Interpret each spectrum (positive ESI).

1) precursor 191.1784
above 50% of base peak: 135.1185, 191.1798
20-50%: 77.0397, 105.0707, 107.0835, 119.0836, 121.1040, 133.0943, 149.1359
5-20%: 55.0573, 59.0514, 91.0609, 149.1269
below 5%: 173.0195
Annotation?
The ion is C14H23+. This scan alone may not settle the call. Some main peaks are unassigned, so the spectrum may be mixed. Retention 0.8 min.

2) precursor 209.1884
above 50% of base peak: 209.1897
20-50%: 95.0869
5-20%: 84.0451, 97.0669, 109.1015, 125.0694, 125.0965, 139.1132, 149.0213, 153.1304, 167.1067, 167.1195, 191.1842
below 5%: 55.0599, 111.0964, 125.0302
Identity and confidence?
The ion is C14H25O+. This scan alone may not settle the call. Retention 0.8 min.

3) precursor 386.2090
above 50% of base peak: 313.1197 [C15H22O5P+ (C4H11N lost)], 369.1843 [C19H30O5P+ (NH3 lost)]
5-20%: 83.0503, 175.0119, 257.0541, 386.2079 [precursor]
below 5%: 227.0505
Identity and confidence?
Best ion formula, uncertain: C19H33NO5P+. Retention 0.8 min.

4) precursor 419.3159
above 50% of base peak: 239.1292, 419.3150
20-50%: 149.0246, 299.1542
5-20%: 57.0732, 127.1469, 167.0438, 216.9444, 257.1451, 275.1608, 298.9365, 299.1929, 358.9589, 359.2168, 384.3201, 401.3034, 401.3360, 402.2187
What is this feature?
Best ion formula, uncertain: C26H43O4+. This scan alone may not settle the call. Retention 0.8 min.

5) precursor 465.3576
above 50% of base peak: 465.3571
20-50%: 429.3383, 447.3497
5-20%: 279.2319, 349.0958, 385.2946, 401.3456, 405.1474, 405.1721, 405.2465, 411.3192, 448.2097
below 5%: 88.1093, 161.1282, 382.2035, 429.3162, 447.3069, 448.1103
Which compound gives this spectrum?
Best ion formula, uncertain: C28H49O5+. Retention 0.8 min.

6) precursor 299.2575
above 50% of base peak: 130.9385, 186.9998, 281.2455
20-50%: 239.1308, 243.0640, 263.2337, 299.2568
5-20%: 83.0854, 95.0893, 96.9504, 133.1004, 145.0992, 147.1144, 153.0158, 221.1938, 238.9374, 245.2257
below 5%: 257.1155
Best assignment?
The ion is C18H35O3+. This scan alone may not settle the call. Some main peaks are unassigned, so the spectrum may be mixed. Retention 0.9 min.

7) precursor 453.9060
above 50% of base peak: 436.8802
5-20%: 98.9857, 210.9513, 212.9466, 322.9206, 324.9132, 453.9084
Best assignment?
Reads as inorganic or metal-containing ion. Retention 0.9 min.

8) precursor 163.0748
above 50% of base peak: 77.0391 [C6H5+ (C4H6O2 lost)], 105.0333 [C7H5O+ (C3H6O lost)], 163.0760 [precursor]
5-20%: 51.0269, 102.0937, 103.0954, 145.0628
below 5%: 146.0900
What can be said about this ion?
Likely formula C10H10O2 ([M+H]+, ion C10H11O2+). This scan alone may not settle the call. Retention 0.9 min.
Possible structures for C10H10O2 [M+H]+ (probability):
- 0.11 [6-(2-methoxyethenyl)cyclohexa-2,4-dien-1-ylidene]methanone, COC=CC1C=CC=CC1=C=O
- 0.10 1-(7-methoxycyclohepta-1,3,4,6-tetraen-1-yl)ethanone, COC1=CC=C=CC=C1C(C)=O
- 0.08 Benzoylacetone, CC(=O)CC(=O)c1ccccc1
- 0.03 cyclopropyl benzoate, O=C(OC1CC1)c1ccccc1
- 0.68 not listed

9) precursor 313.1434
above 50% of base peak: 91.0547 [C7H7+], 149.0225 [C8H5O3+]
20-50%: 205.0847 [C12H13O3+], 313.1409 [precursor]
5-20%: 239.0707 [C15H11O3+ (C4H10O lost)]
Which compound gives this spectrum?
Likely Benzyl butyl phthalate, CCCCOC(=O)c1ccccc1C(=O)OCc1ccccc1 or a close isomer (C19H20O4, [M+H]+). Likely class: Benzene and substituted derivatives. Retention 0.9 min.
Possible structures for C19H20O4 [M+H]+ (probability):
- 0.45 Benzyl butyl phthalate, CCCCOC(=O)c1ccccc1C(=O)OCc1ccccc1
- 0.55 not listed

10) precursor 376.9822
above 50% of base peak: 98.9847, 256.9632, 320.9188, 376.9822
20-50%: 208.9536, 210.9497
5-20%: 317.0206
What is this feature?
Reads as inorganic or metal-containing ion. Retention 0.9 min.

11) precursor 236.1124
above 50% of base peak: 159.0648 [C7H11O4+ (C2H7NO2 lost)]
20-50%: 236.1113 [precursor]
5-20%: 98.9706, 99.0451, 124.0857, 158.0114, 179.1104, 180.1016, 194.1375, 219.1931
below 5%: 57.0399, 57.0719, 74.9327, 219.1294
Best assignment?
[M+NH4]+ of C9H14O6; best candidate, uncertain: triacetin, CC(=O)OCC(COC(C)=O)OC(C)=O. This scan alone may not settle the call. Retention 0.9 min.
Possible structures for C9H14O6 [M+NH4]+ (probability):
- 0.58 triacetin, CC(=O)OCC(COC(C)=O)OC(C)=O
- 0.09 1,1-diacetyloxypropan-2-yl acetate, CC(=O)OC(C)C(OC(C)=O)OC(C)=O
- 0.03 3,3-diacetyloxypropyl acetate, CC(=O)OCCC(OC(C)=O)OC(C)=O
- 0.30 not listed

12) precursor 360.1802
above 50% of base peak: 163.0753 [C10H11O2+]
20-50%: 105.0340 [C7H5O+], 343.1552 [C20H23O5+ (NH3 lost)]
5-20%: 360.1844 [precursor]
Annotation?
Tentatively Di(propylene glycol) dibenzoate, CC(COCC(C)OC(=O)c1ccccc1)OC(=O)c1ccccc1 or a related isomer (C20H22O5, [M+NH4]+). Retention 0.9 min.
Possible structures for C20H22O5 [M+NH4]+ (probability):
- 0.40 Di(propylene glycol) dibenzoate, CC(COCC(C)OC(=O)c1ccccc1)OC(=O)c1ccccc1
- 0.08 3-(3-benzoyloxypropoxy)propyl benzoate, O=C(OCCCOCCCOC(=O)c1ccccc1)c1ccccc1
- 0.04 2-(2-benzoyloxypropoxy)propyl benzoate, CC(COC(=O)c1ccccc1)OCC(C)OC(=O)c1ccccc1
- 0.03 2-(1-benzoyloxypropan-2-yloxy)propyl benzoate, CC(COC(=O)c1ccccc1)OC(C)COC(=O)c1ccccc1
- 0.45 not listed

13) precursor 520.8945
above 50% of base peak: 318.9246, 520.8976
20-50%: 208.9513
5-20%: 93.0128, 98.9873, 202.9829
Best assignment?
Reads as inorganic or metal-containing ion. Retention 1.0 min.

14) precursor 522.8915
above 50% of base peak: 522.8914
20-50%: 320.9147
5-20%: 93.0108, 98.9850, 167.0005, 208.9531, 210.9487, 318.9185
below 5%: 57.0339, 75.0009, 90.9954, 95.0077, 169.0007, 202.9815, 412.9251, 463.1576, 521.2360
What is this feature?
Reads as inorganic or metal-containing ion. Retention 1.0 min.

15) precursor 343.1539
above 50% of base peak: 163.0760 [C10H11O2+]
5-20%: 105.0325 [C7H5O+], 240.9843
below 5%: 343.1523 [precursor]
Annotation?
[M+H]+ of C20H22O5; best candidate, uncertain: Di(propylene glycol) dibenzoate, CC(COCC(C)OC(=O)c1ccccc1)OC(=O)c1ccccc1. Likely class: Benzene and substituted derivatives. Retention 1.0 min.
Possible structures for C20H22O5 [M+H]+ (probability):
- 0.68 Di(propylene glycol) dibenzoate, CC(COCC(C)OC(=O)c1ccccc1)OC(=O)c1ccccc1
- 0.09 2-(2-benzoyloxypropoxy)propyl benzoate, CC(COC(=O)c1ccccc1)OCC(C)OC(=O)c1ccccc1
- 0.08 3-(3-benzoyloxypropoxy)propyl benzoate, O=C(OCCCOCCCOC(=O)c1ccccc1)c1ccccc1
- 0.08 2-(1-benzoyloxypropan-2-yloxy)propyl benzoate, CC(COC(=O)c1ccccc1)OC(C)COC(=O)c1ccccc1
- 0.07 not listed

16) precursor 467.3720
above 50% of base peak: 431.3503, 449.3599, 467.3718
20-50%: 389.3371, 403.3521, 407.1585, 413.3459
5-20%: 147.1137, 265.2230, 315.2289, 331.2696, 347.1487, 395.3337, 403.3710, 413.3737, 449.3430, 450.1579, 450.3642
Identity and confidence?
Best ion formula, uncertain: C28H51O5+. This scan alone may not settle the call. Retention 1.0 min.

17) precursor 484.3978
above 50% of base peak: 403.3571 [C27H47O2+ (CH7NO3 lost)], 413.3380, 431.3510 [C28H47O3+ (2 H2O + NH3 lost)], 449.3636 [C28H49O4+ (H2O + NH3 lost)], 467.3724 [C28H51O5+ (NH3 lost)]
20-50%: 389.3345, 484.3946 [precursor]
5-20%: 279.2351, 281.2481 [C18H33O2+], 291.2395, 411.2588, 421.3614, 424.1408, 431.3864, 467.3327
below 5%: 395.3413, 405.3682, 421.3820
Identity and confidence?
Best ion formula, uncertain: C28H54NO5+. Retention 1.0 min.

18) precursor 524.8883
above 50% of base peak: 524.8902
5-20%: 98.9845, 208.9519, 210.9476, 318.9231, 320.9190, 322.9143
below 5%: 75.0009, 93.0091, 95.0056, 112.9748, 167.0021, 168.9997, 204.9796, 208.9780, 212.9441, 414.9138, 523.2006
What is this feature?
Reads as inorganic or metal-containing ion. Retention 1.0 min.

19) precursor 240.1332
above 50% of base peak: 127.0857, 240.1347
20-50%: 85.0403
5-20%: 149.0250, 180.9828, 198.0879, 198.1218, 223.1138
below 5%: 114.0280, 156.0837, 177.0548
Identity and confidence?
By mass alone: 85.0403 C3H5N2O+. Formula candidates: C11H18N3O3+ (46% of fragment height). Retention 1.0 min.

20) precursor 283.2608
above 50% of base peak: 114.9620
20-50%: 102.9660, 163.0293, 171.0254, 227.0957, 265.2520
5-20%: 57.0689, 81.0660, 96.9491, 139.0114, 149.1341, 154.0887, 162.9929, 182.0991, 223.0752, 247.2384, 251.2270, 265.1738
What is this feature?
Best ion formula, uncertain: C18H35O2+. This scan alone may not settle the call. Retention 1.0 min.

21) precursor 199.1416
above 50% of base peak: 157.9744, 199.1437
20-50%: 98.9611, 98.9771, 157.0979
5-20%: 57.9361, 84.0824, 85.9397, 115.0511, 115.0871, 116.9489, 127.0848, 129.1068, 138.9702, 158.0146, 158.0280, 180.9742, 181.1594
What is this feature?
Unassigned. Retention 1.1 min.

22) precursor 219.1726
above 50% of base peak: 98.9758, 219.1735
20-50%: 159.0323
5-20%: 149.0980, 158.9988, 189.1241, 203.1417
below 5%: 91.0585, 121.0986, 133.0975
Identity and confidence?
Best ion formula, uncertain: C15H23O+. This spectrum alone may not be enough to confirm it. Some main peaks are unassigned, so the spectrum may be mixed. Retention 1.1 min.

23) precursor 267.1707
above 50% of base peak: 98.9845 [H4O4P+]
20-50%: 155.0479
5-20%: 80.9753, 211.1092 [C8H20O4P+ (C4H8 lost)], 225.0922, 225.1247 [C9H22O4P+ (C3H6 lost)], 225.1713, 249.2201
What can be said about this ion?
[M+H]+ of C12H27O4P; best candidate, uncertain: Tributyl phosphate, CCCCOP(=O)(OCCCC)OCCCC. Likely class: Organic phosphoric acids and derivatives. This scan alone may not settle the call. Retention 1.1 min.
Possible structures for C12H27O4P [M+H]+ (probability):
- 0.60 Tributyl phosphate, CCCCOP(=O)(OCCCC)OCCCC
- 0.05 Triisobutyl phosphate, CC(C)COP(=O)(OCC(C)C)OCC(C)C
- 0.03 butyl bis(2-methylpropyl) phosphate, CCCCOP(=O)(OCC(C)C)OCC(C)C
- 0.03 dibutyl tert-butyl phosphate, CCCCOP(=O)(OCCCC)OC(C)(C)C
- 0.29 not listed

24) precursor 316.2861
above 50% of base peak: 298.2723 [C18H36NO2+ (H2O lost)], 316.2841 [precursor]
20-50%: 134.1171, 281.2480 [C18H33O2+ (H2O + NH3 lost)], 299.2565 [C18H35O3+ (NH3 lost)]
5-20%: 98.0964, 116.1077, 235.2439, 241.2193, 245.2244, 263.2375 [C18H31O+ (2 H2O + NH3 lost)]
below 5%: 81.0727, 95.0868, 109.1034, 255.9676, 256.2605, 256.9612, 257.2498
Identity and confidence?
Best ion formula, uncertain: C18H38NO3+. This scan alone may not settle the call. Retention 1.2 min.

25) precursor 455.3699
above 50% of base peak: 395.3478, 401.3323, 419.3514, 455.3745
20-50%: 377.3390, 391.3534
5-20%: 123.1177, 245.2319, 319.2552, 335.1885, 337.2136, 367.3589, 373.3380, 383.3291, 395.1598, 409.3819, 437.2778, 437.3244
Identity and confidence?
Neutral losses: 2 H2O to 419.3514, C2H4O2 to 395.3478, CH2O2 + H2O to 391.3534. By mass alone: 123.1177 C9H15+. Retention 1.2 min.

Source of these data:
Species: Homo sapiens
Material: plasma
Dataset: Metabolomics Workbench ST000708 - GNPS - Metabolic effects of weight reduction of very low energy diet vs dietary counseling
Tags: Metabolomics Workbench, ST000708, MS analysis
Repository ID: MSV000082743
